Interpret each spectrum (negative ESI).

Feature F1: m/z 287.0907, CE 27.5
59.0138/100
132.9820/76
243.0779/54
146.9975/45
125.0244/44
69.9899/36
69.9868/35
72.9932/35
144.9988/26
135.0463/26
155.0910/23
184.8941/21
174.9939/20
Small ions: 125.0244 C6H5O3-, 72.9932 C2HO3-, 59.0138 C2H3O2-. No formula scored well. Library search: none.

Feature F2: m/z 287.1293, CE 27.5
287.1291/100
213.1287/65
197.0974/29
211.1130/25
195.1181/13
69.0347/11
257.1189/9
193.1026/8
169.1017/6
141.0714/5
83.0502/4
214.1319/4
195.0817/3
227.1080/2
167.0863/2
Likely formula C17H20O4 ([M-H]-, ion C17H19O4-). Estimated probability 0.84.
Annotated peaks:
  69.0347 = C4H5O-
  83.0502 = C5H7O-
  141.0714 = C11H9-
  169.1017 = C13H13-
  193.1026 = C15H13- loss of C2H6O4
  195.0817 = C14H11O- loss of C3H8O3
  195.1181 = C15H15- loss of C2H4O4
  197.0974 = C14H13O- loss of C3H6O3
  211.1130 = C15H15O- loss of C2H4O3
  213.1287 = C15H17O- loss of C2H2O3
  257.1189 = C16H17O3- loss of CH2O
  287.1291 = precursor

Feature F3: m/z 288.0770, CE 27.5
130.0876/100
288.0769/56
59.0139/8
Tentative formulas, best first: C8H20NO6P2- (73% of fragment height). The first would be C8H21NO6P2 as [M-H]-. If C8H20NO6P2-: main product ions: 130.0876 C6H12NO2-, 59.0139 C2H3O2-. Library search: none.

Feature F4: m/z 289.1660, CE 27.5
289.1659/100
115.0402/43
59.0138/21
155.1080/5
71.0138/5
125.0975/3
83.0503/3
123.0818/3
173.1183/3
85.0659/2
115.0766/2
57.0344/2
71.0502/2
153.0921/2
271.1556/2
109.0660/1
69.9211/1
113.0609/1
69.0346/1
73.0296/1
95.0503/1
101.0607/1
Tentatively the lipid FA 14:1;O4 (C14H26O6, [M-H]-). Estimated probability 0.59.
Annotated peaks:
  57.0344 = C3H5O-
  59.0138 = C2H3O2-
  71.0138 = C3H3O2-
  71.0502 = C4H7O-
  83.0503 = C5H7O-
  85.0659 = C5H9O-
  115.0402 = C5H7O3-
  115.0766 = C6H11O2-
  123.0818 = C8H11O-
  125.0975 = C8H13O-
  153.0921 = C9H13O2-
  155.1080 = C9H15O2-
  173.1183 = C9H17O3-
  289.1659 = precursor

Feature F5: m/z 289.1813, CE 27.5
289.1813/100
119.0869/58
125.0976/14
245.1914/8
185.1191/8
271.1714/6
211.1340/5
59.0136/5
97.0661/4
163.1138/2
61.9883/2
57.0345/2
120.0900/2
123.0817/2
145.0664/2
Tentatively the lipid FA 18:5;O (C18H26O3, [M-H]-). Estimated probability 0.64.
Annotated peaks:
  59.0136 = C2H3O2-
  97.0661 = C6H9O-
  119.0869 = C9H11-
  125.0976 = C8H13O-
  163.1138 = C11H15O-
  185.1191 = C10H17O3-
  211.1340 = C12H19O3- loss of C6H6
  245.1914 = C17H25O- loss of CO2
  271.1714 = C18H23O2- loss of H2O
  289.1813 = precursor

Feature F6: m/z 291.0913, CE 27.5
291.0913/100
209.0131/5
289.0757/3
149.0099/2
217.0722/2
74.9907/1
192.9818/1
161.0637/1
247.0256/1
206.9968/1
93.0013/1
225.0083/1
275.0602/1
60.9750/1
Tentative formulas, best first: C12H19O6S- (82% of fragment height). If C12H19O6S-: assigned ions: 275.0602 C11H15O6S-, 217.0722 C9H13O6-, 209.0131 C6H9O6S-, 206.9968 C6H7O6S-, 192.9818 C5H5O6S-, 161.0637 C7H13O2S-, 149.0099 C4H5O6-, 93.0013 C2H5O2S-, 74.9907 C2H3OS-, 60.9750 CHOS-. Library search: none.

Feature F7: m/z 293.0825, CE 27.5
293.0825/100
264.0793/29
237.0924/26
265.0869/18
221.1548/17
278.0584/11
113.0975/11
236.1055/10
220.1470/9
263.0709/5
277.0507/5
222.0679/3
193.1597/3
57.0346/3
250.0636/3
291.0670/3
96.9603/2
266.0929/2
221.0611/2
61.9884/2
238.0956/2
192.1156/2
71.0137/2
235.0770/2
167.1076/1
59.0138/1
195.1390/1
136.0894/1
Tentative composition C18H13O4-. Estimated probability 0.82.
Annotated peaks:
  57.0346 = C3H5O-
  59.0138 = C2H3O2-
  71.0137 = C3H3O2-
  221.0611 = C15H9O2- loss of C3H4O2
  222.0679 = C15H10O2-•
  235.0770 = C16H11O2- loss of C2H2O2
  237.0924 = C16H13O2- loss of C2O2
  263.0709 = C17H11O3- loss of CH2O
  264.0793 = C17H12O3-•
  265.0869 = C17H13O3- loss of CO
  277.0507 = C17H9O4- loss of CH4
  278.0584 = C17H10O4-•
  293.0825 = precursor

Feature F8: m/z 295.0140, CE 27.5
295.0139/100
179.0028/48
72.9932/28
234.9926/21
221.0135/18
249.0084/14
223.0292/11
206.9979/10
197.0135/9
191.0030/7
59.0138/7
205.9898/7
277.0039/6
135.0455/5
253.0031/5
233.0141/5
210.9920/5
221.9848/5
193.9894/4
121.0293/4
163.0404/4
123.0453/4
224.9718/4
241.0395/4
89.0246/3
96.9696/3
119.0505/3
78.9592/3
Losses from the precursor: H2O to 277.0039, CH2O2 to 249.0084, C2H4O2 to 234.9926, C2H2O3 to 221.0135. Small ions: 123.0453 C7H7O2-, 89.0246 C3H5O3-, 72.9932 C2HO3-, 59.0138 C2H3O2-. No formula scored well. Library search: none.

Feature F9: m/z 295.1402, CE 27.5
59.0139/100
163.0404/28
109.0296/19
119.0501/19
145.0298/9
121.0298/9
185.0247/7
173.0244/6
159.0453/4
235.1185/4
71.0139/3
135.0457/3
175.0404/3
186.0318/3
Tentative formulas, best first: C12H23O8- (76% of fragment height); C13H19N4O4- (80% of fragment height). If C12H23O8-: peaks explained: 163.0404 C9H7O3-, 145.0298 C9H5O2-, 121.0298 C7H5O2-, 119.0501 C8H7O-, 109.0296 C6H5O2-, 59.0139 C2H3O2-. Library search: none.

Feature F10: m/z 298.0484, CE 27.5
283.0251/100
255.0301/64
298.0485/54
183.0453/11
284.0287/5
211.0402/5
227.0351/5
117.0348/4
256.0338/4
Tentative formulas, best first: C12H13NO6P- (87% of fragment height); C13H13ClNO5- (87% of fragment height). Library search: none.

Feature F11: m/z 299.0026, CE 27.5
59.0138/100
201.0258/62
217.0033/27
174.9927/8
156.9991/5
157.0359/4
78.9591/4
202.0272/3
Losses from the precursor: H3PO4 to 201.0258. Small ions: 59.0138 C2H3O2-. No formula scored well. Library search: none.

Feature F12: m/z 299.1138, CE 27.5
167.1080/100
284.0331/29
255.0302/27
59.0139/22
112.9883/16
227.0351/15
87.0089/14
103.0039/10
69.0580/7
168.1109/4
Tentative formulas, best first: C14H19O7- (47% of fragment height). The first would be C14H20O7 as [M-H]-. If C14H19O7-: peaks explained: 167.1080 C10H15O2-, 112.9883 C4HO4-, 103.0039 C3H3O4-, 87.0089 C3H3O3-, 59.0139 C2H3O2-. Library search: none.

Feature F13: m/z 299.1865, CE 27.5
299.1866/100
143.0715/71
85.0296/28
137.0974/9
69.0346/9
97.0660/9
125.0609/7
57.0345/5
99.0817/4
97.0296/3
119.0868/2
Tentatively the lipid FA 16:2;O3 (C16H28O5, [M-H]-). Estimated probability 0.77.
Annotated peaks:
  57.0345 = C3H5O-
  69.0346 = C4H5O-
  85.0296 = C4H5O2-
  97.0296 = C5H5O2-
  97.0660 = C6H9O-
  99.0817 = C6H11O-
  125.0609 = C7H9O2-
  137.0974 = C9H13O-
  143.0715 = C7H11O3-
  299.1866 = precursor

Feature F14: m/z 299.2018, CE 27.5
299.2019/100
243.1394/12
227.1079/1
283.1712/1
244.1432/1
[M-H]- of C20H28O2, probably CC(C)=CC1CC(C)C2CCC(C)c3c(O)c(O)c(C)c1c32. Estimated probability 0.71.
Annotated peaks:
  227.1079 = C15H15O2- loss of C5H12
  243.1394 = C16H19O2- (*C1CC(C)C2CCC(C)c3c(O)c(O)c(C)c1c32)
  283.1712 = C19H23O2- loss of CH4
  299.2019 = precursor
Candidates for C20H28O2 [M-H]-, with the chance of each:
  71% CC(C)=CC1CC(C)C2CCC(C)c3c(O)c(O)c(C)c1c32
  7% Trilobinol, CC(C)c1cc2c(cc1O)C1(C)CCCC(C)(C)C1C=C2O
  4% CC(C)c1ccc2c(c1O)C(=O)CC1C(C)(C)CCCC21C
  18% something else

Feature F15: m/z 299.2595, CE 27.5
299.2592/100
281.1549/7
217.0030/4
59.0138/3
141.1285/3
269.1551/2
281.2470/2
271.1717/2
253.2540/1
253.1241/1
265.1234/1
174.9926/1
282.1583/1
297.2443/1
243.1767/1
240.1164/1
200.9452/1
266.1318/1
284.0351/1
Tentative composition C18H35O3-.

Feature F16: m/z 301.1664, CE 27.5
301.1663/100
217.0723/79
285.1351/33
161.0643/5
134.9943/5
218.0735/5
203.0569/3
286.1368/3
Tentative formulas, best first: C16H29OS2- (70% of fragment height); C15H25O6- (49% of fragment height). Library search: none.

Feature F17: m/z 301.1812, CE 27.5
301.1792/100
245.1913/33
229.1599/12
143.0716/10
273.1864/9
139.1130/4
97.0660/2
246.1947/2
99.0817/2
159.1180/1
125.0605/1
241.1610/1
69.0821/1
Losses from the precursor: CO to 273.1864. Tentative formulas, best first: C19H25O3- (74% of fragment height). The first would be C19H26O3 as [M-H]-. If C19H25O3-: fragment formulas: 273.1864 C18H25O2-, 245.1913 C17H25O-, 229.1599 C16H21O-, 159.1180 C12H15-, 143.0716 C7H11O3-, 139.1130 C9H15O-, 99.0817 C6H11O-, 97.0660 C6H9O-. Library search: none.

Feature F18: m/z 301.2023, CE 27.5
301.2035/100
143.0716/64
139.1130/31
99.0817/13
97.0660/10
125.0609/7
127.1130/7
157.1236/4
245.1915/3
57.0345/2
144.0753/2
Tentatively the lipid FA 16:1;O3 (C16H30O5, [M-H]-). Estimated probability 0.71.
Annotated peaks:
  97.0660 = C6H9O-
  99.0817 = C6H11O-
  125.0609 = C7H9O2-
  127.1130 = C8H15O-
  139.1130 = C9H15O-
  143.0716 = C7H11O3-
  157.1236 = C9H17O2-
  301.2035 = precursor

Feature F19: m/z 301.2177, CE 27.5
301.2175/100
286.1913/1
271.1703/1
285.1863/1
Ion formula C20H29O2-; adduct and structure open. Estimated probability 0.98.
Annotated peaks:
  271.1703 = C18H23O2- loss of C2H6
  285.1863 = C19H25O2- loss of CH4
  301.2175 = precursor
